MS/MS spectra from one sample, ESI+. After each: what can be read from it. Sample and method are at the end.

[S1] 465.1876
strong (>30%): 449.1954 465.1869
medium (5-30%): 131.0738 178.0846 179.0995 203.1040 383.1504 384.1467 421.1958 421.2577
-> Main product ions: 383.1504 C22H23O6+, 203.1040 C11H16NaO2+. Tentative composition C25H30NaO7+. It comes off at 6.0 min.

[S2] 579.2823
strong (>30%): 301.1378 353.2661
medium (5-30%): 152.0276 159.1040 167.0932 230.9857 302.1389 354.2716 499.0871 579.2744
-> Tentative composition C25H48NaO11S+. Another ion of the same compound would help confirm this. It comes off at 6.6 min.

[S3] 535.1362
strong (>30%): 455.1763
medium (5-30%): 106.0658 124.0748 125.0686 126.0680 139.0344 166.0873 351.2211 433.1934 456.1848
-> Fragments with one fitting formula: 106.0658 C7H8N+. No formula scored well. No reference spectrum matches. It comes off at 7.3 min.

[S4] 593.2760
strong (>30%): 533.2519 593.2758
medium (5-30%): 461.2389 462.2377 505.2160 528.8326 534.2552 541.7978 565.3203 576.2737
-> Fragment formulas: 533.2519 C33H33N4O3+, 462.2377 C27H32N3O4+. Tentative composition C35H37N4O5+. It comes off at 8.1 min.

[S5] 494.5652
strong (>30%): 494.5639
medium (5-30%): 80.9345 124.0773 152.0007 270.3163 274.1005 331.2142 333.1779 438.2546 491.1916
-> Tentative composition C34H72N+. It comes off at 9.8 min.

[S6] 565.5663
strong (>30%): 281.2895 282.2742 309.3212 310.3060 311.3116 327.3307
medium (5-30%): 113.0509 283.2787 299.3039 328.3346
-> Tentative composition C36H73N2O2+. Much of the strong signal is not assigned to this ion. It comes off at 10.5 min.

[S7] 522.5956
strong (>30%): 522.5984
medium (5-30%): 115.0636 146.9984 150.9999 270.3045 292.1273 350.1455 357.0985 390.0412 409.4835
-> Tentative composition C36H76N+. It comes off at 10.7 min.

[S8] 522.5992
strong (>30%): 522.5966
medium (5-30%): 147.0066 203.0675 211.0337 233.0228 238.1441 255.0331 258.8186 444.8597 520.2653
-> Tentative composition C36H76N+. A better scan would help confirm this. Much of the strong signal is not assigned to this ion. It comes off at 11.8 min.

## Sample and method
Source given for the study: Porites
MS platform: maXis
Method: maXis QTOF
Data set: Coral Interface Metabolomics
